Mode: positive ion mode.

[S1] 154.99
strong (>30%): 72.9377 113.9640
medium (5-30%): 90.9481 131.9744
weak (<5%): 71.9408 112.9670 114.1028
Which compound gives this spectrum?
Likely inorganic or metal-containing ion. It comes off at 7.2 min.

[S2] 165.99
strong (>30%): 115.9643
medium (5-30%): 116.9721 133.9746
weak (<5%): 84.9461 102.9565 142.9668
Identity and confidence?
Likely inorganic or metal-containing ion. It comes off at 7.2 min.

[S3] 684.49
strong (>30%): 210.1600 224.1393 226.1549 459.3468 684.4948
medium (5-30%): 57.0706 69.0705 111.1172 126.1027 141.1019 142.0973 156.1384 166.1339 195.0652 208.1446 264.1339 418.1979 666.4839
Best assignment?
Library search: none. Formula: undetermined. Low-mass fragments fit 166.1339 C9H16N3+, 156.1384 C9H18NO+, 142.0973 C6H12N3O+, 126.1027 C6H12N3+, 111.1172 C8H15+, 69.0705 C5H9+, 57.0706 C4H9+. It comes off at 7.1 min.

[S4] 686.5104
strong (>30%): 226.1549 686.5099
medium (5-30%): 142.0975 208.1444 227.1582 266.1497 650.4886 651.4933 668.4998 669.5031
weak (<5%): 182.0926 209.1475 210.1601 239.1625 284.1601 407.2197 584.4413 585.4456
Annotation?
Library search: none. Formula: undetermined. Low-mass fragments fit 142.0975 C6H12N3O+. It comes off at 7.1 min.

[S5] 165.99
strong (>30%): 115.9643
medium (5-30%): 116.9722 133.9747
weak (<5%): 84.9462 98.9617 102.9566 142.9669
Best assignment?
Likely inorganic or metal-containing ion. It comes off at 7.1 min.

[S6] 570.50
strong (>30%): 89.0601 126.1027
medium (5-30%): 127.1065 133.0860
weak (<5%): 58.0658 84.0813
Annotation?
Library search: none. Formula: undetermined. Low-mass fragments fit 133.0860 C6H13O3+, 126.1027 C6H12N3+, 89.0601 C4H9O2+. Often a marker: 133.0860 (polyethylene glycol unit), 89.0601 (polyethylene glycol unit); isomers are possible. It comes off at 7.0 min.

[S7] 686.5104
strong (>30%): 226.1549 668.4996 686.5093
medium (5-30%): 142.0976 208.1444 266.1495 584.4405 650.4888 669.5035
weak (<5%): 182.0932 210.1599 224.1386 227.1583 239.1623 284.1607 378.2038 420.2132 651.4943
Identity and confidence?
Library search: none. Formula: undetermined. Low-mass fragments fit 142.0976 C6H12N3O+. It comes off at 7.1 min.

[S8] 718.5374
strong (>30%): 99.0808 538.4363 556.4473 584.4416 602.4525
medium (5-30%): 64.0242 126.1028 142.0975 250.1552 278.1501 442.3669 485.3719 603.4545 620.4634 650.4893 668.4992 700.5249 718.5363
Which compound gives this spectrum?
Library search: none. Formula: undetermined. Low-mass fragments fit 142.0975 C6H12N3O+, 126.1028 C6H12N3+, 99.0808 C6H11O+. It comes off at 7.1 min.

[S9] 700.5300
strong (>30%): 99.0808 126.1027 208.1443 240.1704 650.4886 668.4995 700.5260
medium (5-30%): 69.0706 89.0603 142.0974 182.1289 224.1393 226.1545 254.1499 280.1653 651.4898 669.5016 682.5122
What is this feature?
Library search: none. Formula: undetermined. Low-mass fragments fit 142.0974 C6H12N3O+, 126.1027 C6H12N3+, 99.0808 C6H11O+, 89.0603 C4H9O2+, 69.0706 C5H9+. It comes off at 7.1 min.

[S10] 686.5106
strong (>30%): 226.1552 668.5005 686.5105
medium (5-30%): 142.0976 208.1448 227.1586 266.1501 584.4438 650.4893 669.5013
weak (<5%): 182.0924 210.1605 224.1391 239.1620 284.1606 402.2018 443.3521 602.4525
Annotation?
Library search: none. Formula: undetermined. Low-mass fragments fit 142.0976 C6H12N3O+. It comes off at 7.0 min.

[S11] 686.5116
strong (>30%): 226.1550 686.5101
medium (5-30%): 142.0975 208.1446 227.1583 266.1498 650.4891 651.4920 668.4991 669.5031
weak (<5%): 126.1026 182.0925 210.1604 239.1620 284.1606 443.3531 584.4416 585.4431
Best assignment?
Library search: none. Formula: undetermined. Low-mass fragments fit 142.0975 C6H12N3O+. It comes off at 7.0 min.

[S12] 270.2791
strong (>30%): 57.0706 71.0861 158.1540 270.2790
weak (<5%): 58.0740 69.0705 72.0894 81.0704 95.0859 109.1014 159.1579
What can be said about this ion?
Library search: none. Formula: undetermined. Low-mass fragments fit 158.1540 C9H20NO+, 71.0861 C5H11+. It comes off at 7.2 min.

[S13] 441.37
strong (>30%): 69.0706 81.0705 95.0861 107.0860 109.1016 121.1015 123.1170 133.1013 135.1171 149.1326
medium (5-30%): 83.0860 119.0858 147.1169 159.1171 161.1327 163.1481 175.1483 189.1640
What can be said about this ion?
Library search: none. Formula: undetermined. Low-mass fragments fit 163.1481 C12H19+, 161.1327 C12H17+, 159.1171 C12H15+, 149.1326 C11H17+, 147.1169 C11H15+, 135.1171 C10H15+, 133.1013 C10H13+, 123.1170 C9H15+, 121.1015 C9H13+, 119.0858 C9H11+, 109.1016 C8H13+, 107.0860 C8H11+, 95.0861 C7H11+, 83.0860 C6H11+, 81.0705 C6H9+, 69.0706 C5H9+. It comes off at 7.2 min.

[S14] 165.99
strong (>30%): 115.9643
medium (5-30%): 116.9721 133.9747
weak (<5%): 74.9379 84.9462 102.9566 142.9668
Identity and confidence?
Likely inorganic or metal-containing ion. It comes off at 7.1 min.

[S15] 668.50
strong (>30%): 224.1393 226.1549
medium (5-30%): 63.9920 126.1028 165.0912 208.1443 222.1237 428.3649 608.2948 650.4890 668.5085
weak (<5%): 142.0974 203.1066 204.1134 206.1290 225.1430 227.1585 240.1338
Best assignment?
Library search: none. Formula: undetermined. Low-mass fragments fit 126.1028 C6H12N3+. It comes off at 7.2 min.

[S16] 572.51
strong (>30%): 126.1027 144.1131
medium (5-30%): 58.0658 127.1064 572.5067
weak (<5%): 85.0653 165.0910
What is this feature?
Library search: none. Formula: undetermined. Low-mass fragments fit 144.1131 C6H14N3O+, 126.1027 C6H12N3+, 58.0658 C3H8N+. It comes off at 7.2 min.

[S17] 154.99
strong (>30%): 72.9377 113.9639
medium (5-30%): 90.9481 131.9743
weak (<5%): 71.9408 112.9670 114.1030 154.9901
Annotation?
Likely inorganic or metal-containing ion. It comes off at 7.1 min.

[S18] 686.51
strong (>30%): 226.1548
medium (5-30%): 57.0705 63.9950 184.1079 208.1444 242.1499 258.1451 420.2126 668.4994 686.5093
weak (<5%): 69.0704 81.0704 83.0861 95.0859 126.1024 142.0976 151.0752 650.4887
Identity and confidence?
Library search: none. Formula: undetermined. Low-mass fragments fit 57.0705 C4H9+. It comes off at 7.2 min.

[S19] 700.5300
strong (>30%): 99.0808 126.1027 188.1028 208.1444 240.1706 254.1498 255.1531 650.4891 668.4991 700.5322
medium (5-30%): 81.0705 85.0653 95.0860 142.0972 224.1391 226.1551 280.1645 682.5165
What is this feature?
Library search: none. Formula: undetermined. Low-mass fragments fit 142.0972 C6H12N3O+, 126.1027 C6H12N3+, 99.0808 C6H11O+, 95.0860 C7H11+, 85.0653 C5H9O+, 81.0705 C6H9+. It comes off at 7.2 min.

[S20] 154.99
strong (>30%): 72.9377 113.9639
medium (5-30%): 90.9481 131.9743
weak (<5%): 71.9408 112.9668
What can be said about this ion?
Likely inorganic or metal-containing ion. It comes off at 7.1 min.

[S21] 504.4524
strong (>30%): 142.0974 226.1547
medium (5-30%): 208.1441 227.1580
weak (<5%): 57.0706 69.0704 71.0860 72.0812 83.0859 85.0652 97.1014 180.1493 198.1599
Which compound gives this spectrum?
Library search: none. Formula: undetermined. Low-mass fragments fit 142.0974 C6H12N3O+. It comes off at 7.2 min.

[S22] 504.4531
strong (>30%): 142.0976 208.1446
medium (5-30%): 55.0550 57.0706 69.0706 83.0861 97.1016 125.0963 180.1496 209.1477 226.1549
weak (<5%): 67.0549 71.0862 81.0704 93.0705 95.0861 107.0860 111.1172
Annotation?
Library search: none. Formula: undetermined. Low-mass fragments fit 142.0976 C6H12N3O+, 125.0963 C8H13O+, 97.1016 C7H13+, 83.0861 C6H11+, 69.0706 C5H9+. It comes off at 7.2 min.

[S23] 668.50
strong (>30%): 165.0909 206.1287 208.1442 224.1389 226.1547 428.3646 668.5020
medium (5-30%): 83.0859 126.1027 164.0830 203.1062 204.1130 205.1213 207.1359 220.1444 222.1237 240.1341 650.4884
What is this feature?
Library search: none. Formula: undetermined. Low-mass fragments fit 126.1027 C6H12N3+, 83.0859 C6H11+. It comes off at 7.2 min.

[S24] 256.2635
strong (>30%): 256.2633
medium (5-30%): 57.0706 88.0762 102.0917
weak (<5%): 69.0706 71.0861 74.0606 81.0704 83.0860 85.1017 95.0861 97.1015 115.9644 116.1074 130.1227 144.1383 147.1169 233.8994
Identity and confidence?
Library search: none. Formula: undetermined. Low-mass fragments fit 144.1383 C8H18NO+, 130.1227 C7H16NO+, 116.1074 C6H14NO+, 102.0917 C5H12NO+, 97.1015 C7H13+, 88.0762 C4H10NO+, 85.1017 C6H13+, 83.0860 C6H11+, 74.0606 C3H8NO+, 71.0861 C5H11+, 69.0706 C5H9+. It comes off at 7.2 min.

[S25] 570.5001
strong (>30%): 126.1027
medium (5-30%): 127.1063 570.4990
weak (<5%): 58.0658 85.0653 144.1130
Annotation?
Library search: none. Formula: undetermined. Low-mass fragments fit 126.1027 C6H12N3+. It comes off at 7.2 min.

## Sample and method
Organism: Euphorbiaceae
Mass spectrometer: Q-Exactive Plus
Preparation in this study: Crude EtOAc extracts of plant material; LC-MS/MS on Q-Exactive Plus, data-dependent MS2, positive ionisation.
This injection: setting: New Caledonia; method: Q-Exactive Plus, ddMS2, positive mode; extract: ethyl acetate; material: plant crude extract
Study: New Caledonian Euphorbiaceae part2
